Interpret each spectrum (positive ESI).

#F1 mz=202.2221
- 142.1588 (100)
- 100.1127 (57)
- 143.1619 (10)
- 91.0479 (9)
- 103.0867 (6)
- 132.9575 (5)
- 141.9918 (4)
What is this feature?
No confident formula. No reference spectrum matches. It comes off at 541 s.

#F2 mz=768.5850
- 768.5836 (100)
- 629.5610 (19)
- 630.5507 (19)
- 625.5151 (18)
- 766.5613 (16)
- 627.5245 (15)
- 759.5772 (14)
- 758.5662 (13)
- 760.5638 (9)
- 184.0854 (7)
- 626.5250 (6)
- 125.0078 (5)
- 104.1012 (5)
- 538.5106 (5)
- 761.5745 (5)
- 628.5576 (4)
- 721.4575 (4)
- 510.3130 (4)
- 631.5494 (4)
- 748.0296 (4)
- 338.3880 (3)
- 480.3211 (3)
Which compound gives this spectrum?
A weak lead: PC O-36:4, C44H83NO7P, [M]+. It comes off at 548 s.

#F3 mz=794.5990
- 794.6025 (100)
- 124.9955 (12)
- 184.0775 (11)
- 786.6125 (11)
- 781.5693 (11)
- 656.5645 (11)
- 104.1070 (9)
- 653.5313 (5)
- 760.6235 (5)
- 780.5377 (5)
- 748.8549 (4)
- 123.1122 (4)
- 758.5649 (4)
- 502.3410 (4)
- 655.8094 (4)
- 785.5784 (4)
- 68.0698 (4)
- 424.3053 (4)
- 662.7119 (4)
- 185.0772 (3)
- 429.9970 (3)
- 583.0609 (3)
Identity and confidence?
Ion formula probably C46H85NO7P+. It comes off at 623 s.

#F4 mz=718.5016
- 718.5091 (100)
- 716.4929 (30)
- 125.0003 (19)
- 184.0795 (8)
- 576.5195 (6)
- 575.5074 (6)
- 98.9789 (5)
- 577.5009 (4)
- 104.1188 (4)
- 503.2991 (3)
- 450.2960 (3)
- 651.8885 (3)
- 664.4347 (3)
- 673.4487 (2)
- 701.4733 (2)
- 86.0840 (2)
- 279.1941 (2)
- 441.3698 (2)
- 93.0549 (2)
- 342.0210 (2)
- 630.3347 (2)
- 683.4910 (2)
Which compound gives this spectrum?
Low-mass fragments fit 104.1188 C4H14N3+, 93.0549 C3H9O3+. No confident formula. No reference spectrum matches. It comes off at 665 s.

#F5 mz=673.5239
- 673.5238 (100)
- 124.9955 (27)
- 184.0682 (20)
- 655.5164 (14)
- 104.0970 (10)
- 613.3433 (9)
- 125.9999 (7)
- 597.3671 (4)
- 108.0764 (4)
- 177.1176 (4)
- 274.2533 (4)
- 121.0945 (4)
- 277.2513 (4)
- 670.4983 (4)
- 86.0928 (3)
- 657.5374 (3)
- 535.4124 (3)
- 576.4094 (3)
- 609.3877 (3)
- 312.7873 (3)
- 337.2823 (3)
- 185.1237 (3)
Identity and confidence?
Composition C37H74N2O6P+; not identified further. It comes off at 631 s.

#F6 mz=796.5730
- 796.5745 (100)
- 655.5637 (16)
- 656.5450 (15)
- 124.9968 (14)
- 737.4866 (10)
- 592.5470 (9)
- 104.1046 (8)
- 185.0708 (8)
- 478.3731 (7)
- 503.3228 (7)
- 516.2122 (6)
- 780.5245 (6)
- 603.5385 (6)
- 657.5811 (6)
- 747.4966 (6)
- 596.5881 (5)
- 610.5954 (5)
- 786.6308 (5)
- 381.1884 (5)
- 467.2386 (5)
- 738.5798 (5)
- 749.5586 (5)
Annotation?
Ion formula probably C45H83NO8P+. A better scan would help confirm this. It comes off at 551 s.

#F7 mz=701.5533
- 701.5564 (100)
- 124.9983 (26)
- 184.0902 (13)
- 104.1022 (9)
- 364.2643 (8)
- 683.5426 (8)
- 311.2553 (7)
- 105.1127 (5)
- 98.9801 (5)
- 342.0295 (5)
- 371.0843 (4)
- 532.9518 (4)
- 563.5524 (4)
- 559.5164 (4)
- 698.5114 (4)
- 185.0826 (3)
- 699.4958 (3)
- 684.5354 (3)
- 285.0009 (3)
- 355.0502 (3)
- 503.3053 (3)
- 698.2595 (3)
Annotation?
Ion formula probably C39H78N2O6P+. It comes off at 607 s.

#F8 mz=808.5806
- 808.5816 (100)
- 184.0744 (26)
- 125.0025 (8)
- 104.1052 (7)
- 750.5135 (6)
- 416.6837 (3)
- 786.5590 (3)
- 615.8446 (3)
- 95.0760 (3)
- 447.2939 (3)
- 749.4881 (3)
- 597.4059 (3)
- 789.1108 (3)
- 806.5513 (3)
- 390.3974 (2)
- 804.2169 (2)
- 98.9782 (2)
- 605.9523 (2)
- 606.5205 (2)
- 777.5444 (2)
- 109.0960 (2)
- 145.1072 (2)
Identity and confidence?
Likely formula C46H82NO8P ([M+H]+, ion C46H83NO8P+). Class: Glycerophospholipids. It comes off at 562 s.
Annotated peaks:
- 808.5816 C46H83NO8P+ precursor
- 777.5444 C45H78O8P+
- 750.5135 C43H75O8P+•
- 184.0744 C12H10NO+
- 104.1052 C5H14NO+

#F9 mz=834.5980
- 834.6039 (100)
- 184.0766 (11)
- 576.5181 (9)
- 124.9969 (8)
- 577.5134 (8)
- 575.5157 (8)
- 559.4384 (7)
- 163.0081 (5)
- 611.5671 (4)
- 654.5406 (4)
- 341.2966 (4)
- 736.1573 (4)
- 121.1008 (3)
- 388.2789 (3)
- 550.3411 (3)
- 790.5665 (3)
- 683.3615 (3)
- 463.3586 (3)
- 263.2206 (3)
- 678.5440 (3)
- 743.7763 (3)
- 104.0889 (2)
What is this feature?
Precursor loses C6H12O6 to 654.5406. Low-mass fragments fit 121.1008 C9H13+. No confident formula. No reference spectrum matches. It comes off at 622 s.

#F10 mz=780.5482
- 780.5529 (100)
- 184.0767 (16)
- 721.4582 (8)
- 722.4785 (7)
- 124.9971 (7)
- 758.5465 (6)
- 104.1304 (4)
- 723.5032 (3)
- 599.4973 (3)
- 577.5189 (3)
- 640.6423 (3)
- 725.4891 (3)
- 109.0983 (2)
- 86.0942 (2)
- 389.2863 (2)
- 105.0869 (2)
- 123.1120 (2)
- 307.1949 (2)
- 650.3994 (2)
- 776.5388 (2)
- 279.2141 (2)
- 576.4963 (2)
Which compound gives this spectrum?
Ion formula probably C44H79NO8P+. A better scan would help confirm this. It comes off at 556 s.

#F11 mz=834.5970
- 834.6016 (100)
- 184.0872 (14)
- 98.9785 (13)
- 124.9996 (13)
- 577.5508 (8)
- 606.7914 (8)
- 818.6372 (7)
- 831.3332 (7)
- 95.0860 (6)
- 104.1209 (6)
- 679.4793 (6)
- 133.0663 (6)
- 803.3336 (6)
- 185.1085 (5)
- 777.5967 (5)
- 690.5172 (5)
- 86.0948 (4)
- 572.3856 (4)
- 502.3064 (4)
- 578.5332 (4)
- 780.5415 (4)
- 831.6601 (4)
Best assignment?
Ion formula probably C48H85NO8P+. A better scan would help confirm this. It comes off at 661 s.

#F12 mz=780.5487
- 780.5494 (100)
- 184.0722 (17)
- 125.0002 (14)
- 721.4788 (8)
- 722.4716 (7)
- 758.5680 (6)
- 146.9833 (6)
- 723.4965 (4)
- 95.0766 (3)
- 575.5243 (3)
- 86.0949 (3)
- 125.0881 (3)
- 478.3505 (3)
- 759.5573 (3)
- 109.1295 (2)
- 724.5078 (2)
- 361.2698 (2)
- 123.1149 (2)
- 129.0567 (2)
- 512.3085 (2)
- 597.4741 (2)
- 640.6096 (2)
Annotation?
Likely formula C44H78NO8P ([M+H]+, ion C44H79NO8P+). Class: Glycerophospholipids. It comes off at 622 s.
Annotated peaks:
- 780.5494 C44H79NO8P+ precursor
- 723.4965 C41H72O8P+
- 722.4716 C40H69NO8P+
- 721.4788 C41H70O8P+
- 512.3085 C27H47NO6P+
- 478.3505 C28H48NO5+
- 361.2698 C23H37O3+
- 184.0722 C5H15NO4P+
- 146.9833 C4H4O4P+
- 129.0567 C9H7N+•
- 125.0002 C2H6O4P+
- 86.0949 C5H12N+

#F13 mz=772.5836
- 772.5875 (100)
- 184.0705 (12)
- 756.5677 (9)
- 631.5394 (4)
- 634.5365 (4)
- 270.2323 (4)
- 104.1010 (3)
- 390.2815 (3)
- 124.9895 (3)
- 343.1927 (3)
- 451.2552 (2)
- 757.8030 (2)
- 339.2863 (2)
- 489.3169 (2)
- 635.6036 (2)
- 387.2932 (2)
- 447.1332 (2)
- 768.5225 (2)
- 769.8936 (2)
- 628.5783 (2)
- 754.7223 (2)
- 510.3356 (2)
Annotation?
Ion formula probably C43H83NO8P+. A better scan would help confirm this. It comes off at 652 s.

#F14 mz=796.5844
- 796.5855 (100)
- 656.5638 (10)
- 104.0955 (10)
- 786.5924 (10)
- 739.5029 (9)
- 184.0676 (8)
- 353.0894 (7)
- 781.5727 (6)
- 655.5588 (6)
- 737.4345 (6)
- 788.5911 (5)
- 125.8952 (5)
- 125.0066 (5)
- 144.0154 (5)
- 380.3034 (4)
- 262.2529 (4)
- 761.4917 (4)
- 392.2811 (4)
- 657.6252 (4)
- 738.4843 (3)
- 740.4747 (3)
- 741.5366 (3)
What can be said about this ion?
Ion formula probably C45H83NO8P+. A better scan would help confirm this. It comes off at 595 s.

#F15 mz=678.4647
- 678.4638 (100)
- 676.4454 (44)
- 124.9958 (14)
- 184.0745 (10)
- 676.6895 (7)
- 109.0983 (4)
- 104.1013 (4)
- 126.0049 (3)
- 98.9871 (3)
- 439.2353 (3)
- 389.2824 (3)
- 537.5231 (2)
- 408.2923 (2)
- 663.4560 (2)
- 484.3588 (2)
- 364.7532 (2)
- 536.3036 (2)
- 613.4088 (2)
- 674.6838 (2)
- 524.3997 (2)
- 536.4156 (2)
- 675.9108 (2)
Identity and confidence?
Ion formula probably C35H69NO9P+. It comes off at 662 s.

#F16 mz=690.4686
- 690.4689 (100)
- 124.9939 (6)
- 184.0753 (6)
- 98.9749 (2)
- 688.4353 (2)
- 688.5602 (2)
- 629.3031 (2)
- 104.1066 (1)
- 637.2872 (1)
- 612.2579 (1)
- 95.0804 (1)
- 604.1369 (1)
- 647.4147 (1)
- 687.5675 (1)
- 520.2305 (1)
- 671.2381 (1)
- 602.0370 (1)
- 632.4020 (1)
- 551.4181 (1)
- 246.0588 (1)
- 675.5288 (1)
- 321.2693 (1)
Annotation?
Ion formula probably C36H69NO9P+. A better scan would help confirm this. It comes off at 553 s.

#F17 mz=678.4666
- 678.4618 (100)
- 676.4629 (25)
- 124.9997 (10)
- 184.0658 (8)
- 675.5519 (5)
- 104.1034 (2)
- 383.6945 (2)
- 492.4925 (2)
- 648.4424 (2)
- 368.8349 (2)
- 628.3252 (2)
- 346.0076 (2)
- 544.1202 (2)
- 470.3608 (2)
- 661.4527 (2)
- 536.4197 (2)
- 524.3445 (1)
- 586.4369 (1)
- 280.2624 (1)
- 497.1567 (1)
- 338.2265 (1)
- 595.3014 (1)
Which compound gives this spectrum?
Ion formula probably C35H69NO9P+. It comes off at 575 s.

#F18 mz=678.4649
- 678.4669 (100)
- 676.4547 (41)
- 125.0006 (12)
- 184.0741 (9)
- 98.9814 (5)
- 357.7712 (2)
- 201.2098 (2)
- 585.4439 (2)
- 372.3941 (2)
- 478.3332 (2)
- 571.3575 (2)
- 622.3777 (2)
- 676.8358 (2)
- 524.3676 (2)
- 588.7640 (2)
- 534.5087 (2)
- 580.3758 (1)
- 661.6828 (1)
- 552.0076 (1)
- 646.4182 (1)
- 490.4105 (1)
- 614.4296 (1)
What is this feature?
Ion formula probably C35H69NO9P+. It comes off at 641 s.

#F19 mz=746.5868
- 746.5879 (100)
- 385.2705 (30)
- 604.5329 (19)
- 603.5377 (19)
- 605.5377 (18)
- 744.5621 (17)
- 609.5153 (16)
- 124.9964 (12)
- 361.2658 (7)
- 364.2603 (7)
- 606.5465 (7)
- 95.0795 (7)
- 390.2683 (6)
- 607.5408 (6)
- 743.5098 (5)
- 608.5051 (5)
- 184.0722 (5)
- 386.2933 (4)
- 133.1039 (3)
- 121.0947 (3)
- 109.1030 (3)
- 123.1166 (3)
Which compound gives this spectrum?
Ion formula probably C45H80NO7+. It comes off at 659 s.

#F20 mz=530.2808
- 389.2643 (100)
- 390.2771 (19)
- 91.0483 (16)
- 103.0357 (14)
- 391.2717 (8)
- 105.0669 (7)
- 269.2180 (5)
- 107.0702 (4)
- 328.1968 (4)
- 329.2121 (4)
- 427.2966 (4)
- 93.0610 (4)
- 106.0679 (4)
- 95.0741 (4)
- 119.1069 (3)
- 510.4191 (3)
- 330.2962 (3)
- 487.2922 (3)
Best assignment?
Ion formula probably C26H45NO8P+. It comes off at 655 s.
Annotated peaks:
- 427.2966 C24H44O4P+
- 390.2771 C20H41NO4P+
- 389.2643 C24H37O4+
- 107.0702 C4H11O3+

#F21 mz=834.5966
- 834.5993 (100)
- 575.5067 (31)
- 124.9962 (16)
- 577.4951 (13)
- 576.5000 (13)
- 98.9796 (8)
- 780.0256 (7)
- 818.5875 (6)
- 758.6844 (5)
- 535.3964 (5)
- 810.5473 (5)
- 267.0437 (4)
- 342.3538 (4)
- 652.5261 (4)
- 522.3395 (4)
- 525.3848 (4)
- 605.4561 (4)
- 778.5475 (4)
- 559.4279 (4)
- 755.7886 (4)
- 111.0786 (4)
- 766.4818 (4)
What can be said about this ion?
Ion formula probably C48H85NO8P+. A better scan would help confirm this. It comes off at 589 s.

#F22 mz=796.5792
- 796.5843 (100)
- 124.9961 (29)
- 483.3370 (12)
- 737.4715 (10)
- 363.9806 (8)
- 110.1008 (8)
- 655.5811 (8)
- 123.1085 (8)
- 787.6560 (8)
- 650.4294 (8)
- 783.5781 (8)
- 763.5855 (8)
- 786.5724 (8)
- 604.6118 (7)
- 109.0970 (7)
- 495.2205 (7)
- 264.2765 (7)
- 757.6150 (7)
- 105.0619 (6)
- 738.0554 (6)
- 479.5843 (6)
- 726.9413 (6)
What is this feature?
Ion formula probably C45H83NO8P+. It comes off at 542 s.

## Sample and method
Organism: Homo sapiens
Instrument: micrOTOF-Q II
Study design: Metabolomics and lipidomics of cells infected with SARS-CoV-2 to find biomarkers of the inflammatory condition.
Sample: method: HPLC-MS, micrOTOF-Q II
Data set: Study on the metabolomics and lipidomics approach of cells infected by SARS-CoV-2 virus (Brazil)
Tags: mass spectrometry, metabolomics, lipidomics, SARS-CoV-2
Repository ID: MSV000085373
